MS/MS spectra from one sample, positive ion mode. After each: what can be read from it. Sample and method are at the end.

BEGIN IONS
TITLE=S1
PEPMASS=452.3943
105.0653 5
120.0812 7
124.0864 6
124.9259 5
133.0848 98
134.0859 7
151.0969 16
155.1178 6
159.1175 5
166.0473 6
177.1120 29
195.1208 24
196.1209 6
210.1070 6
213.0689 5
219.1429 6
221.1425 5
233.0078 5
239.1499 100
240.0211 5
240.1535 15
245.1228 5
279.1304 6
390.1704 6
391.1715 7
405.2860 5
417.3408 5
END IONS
Small ions: 155.1178 C8H15N2O+, 124.0864 C6H10N3+, 105.0653 C3H9N2O2+. No confident formula. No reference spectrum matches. Retention 9.9 min.

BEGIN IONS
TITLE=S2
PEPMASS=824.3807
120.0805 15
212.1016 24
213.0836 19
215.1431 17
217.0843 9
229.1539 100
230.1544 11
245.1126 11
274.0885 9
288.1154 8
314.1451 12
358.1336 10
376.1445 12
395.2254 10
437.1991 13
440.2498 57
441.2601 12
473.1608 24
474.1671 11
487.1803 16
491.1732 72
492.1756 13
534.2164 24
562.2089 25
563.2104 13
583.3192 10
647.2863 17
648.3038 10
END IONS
Small ions: 120.0805 C8H10N+. No confident formula. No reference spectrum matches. Retention 6.3 min.

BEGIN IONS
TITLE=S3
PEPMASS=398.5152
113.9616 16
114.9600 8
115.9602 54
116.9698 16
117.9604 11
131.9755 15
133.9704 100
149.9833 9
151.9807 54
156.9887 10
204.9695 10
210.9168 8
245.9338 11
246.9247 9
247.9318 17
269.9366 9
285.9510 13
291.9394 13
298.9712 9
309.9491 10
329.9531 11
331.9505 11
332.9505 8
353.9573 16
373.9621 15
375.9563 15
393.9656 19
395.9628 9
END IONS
Likely inorganic or metal-containing ion. (p = 0.80). Retention 13.4 min.

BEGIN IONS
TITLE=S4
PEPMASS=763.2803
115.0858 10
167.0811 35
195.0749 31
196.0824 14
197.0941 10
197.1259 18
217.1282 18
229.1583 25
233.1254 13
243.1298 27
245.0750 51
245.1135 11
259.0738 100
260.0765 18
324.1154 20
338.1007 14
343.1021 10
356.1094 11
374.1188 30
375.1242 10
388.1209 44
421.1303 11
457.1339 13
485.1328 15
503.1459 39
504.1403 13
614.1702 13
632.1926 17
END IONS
Small ions: 167.0811 C8H11N2O2+, 115.0858 C5H11N2O+. No confident formula. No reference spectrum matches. Retention 5.9 min.

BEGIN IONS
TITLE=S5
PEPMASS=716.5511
115.0561 6
117.0902 7 C6H13O2+
133.0851 100 C6H13O3+
134.0894 14
163.1083 7
177.1113 60 C8H17O4+
193.1067 5 C8H17O5+
195.1225 6 C8H19O5+
219.1245 6
221.1364 14 C10H21O5+
222.1381 10
239.1489 9 C10H23O6+
244.1265 10
314.0323 5
347.4240 6
353.1181 5
459.2867 6
503.3020 42 C22H47O12+
504.3124 13
673.0811 5
716.5435 11 C36H78NO12+ precursor
END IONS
Tentative composition C36H78NO12+. (p = 0.55). Retention 9.8 min.
Chance of each structure for C36H74O12 [M+NH4]+: 0.23 CCCCCCCCCCCCCCOCCOCCOCCOCCOCCOCCOCCOCCOCCOCCOCCO; 0.77 not listed

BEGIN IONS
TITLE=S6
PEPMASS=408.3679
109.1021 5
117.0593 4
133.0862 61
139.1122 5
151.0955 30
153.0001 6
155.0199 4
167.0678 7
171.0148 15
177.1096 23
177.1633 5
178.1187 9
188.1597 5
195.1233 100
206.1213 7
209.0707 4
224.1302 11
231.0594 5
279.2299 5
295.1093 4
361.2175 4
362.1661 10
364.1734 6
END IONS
Tentative composition C22H50NO5+. The call may need more than this one scan. Retention 9.9 min.

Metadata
Species: Staphylococcus aureus
MS platform: maXis
Study design: Cutibacterium acnes and Staphylococcus aureus skin bacteria were grown alone and together in BHI medium under anaerobic conditions for several days. Culture supernatants were profiled by LC-MS/MS to find metabolites changed by coculture, alongside medium and analysis blanks.
Treatment: monoculture
Medium: BHI broth, anaerobic
Extract: methanol-water (4:1)
Time: day 6
Material: culture supernatant
Strain: JE2
Dataset: C.acnes and S.aureus BHI coculture
